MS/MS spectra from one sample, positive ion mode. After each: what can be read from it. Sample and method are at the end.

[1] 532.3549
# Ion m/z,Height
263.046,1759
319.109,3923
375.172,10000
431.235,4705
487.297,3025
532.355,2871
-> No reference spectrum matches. Formula candidates: C31H51NO4P+ (100% of fragment height). Losses from the precursor: C2H7N to 487.297. Observed at 431 s.

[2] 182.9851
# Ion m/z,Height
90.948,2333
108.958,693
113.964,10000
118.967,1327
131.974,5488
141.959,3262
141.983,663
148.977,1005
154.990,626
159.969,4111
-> Reads as inorganic or metal-containing ion. Observed at 435 s.

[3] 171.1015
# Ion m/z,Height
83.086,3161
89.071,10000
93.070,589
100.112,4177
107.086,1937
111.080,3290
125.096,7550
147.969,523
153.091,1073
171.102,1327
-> Ion C9H15O3+, likely [M+H]+ of C9H14O3; structure open. Observed at 435 s.
Peak assignments: m/z 171.102 C9H15O3+ precursor; m/z 153.091 C9H13O2+ (loss of H2O); m/z 125.096 C8H13O+ (loss of CH2O2); m/z 111.080 C7H11O+ (loss of C2H4O2); m/z 107.086 C8H11+ (loss of CH2O2 + H2O); m/z 93.070 C7H9+ (loss of C2H6O3); m/z 83.086 C6H11+ (loss of C3H4O3)

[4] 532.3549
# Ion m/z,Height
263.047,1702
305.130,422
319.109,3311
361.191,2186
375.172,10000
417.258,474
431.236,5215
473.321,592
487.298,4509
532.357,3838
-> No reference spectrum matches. Formula candidates: C31H51NO4P+ (93% of fragment height). Top candidate: [M+H]+ of C31H50NO4P. Under C31H51NO4P+: assigned ions: 487.298 C29H44O4P+, 473.321 C29H46O3P+, 431.236 C25H36O4P+, 375.172 C21H28O4P+, 361.191 C21H30O3P+, 319.109 C17H20O4P+, 305.130 C17H22O3P+, 263.047 C13H12O4P+. Losses from the precursor: C2H7N to 487.298. Observed at 437 s.

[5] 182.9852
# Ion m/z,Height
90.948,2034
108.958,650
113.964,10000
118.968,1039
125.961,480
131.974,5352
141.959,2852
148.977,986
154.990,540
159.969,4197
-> Reads as iron adduct ion (FeC5H7N2O2+). Observed at 442 s.

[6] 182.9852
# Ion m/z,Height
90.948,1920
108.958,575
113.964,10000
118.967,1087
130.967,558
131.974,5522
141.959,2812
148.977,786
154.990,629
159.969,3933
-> Reads as inorganic or metal-containing ion. Observed at 447 s.

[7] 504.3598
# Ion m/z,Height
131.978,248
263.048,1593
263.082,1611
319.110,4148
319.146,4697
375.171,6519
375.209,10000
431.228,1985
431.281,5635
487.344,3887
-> Best ion formula, uncertain: C30H51NO3P+. Some main peaks are unassigned, so the spectrum may be mixed. Observed at 448 s.

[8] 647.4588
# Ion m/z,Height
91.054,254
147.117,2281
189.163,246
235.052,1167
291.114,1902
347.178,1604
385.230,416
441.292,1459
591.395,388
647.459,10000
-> [M+H]+ of C42H63O3P; best candidate, uncertain: Irgafos 168, CC(C)(C)c1ccc(OP(Oc2ccc(C(C)(C)C)cc2C(C)(C)C)Oc2ccc(C(C)(C)C)cc2C(C)(C)C)c(C(C)(C)C)c1. Class: Benzene and substituted derivatives. Observed at 451 s.
Peak assignments: m/z 647.459 C42H64O3P+ precursor; m/z 591.395 C38H56O3P+ (loss of C4H8); m/z 291.114 C16H20O3P+; m/z 235.052 C12H12O3P+; m/z 189.163 C14H21+; m/z 147.117 C11H15+; m/z 91.054 C7H7+
Possible structures for C42H63O3P [M+H]+ (probability): 0.62 Irgafos 168, CC(C)(C)c1ccc(OP(Oc2ccc(C(C)(C)C)cc2C(C)(C)C)Oc2ccc(C(C)(C)C)cc2C(C)(C)C)c(C(C)(C)C)c1; 0.04 tris(3,5-ditert-butylphenyl) phosphite, CC(C)(C)c1cc(OP(Oc2cc(C(C)(C)C)cc(C(C)(C)C)c2)Oc2cc(C(C)(C)C)cc(C(C)(C)C)c2)cc(C(C)(C)C)c1; 0.34 not listed

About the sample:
Species: Homo sapiens
Instrument: Q Exactive
Sample: method: C18 reverse phase, ESI positive, Q Exactive; extract: methanol-water (1:1); clinical group: no disease reported; material: tooth powder
Title: phase2 1000 teeth
Keywords: Teeth, Stains
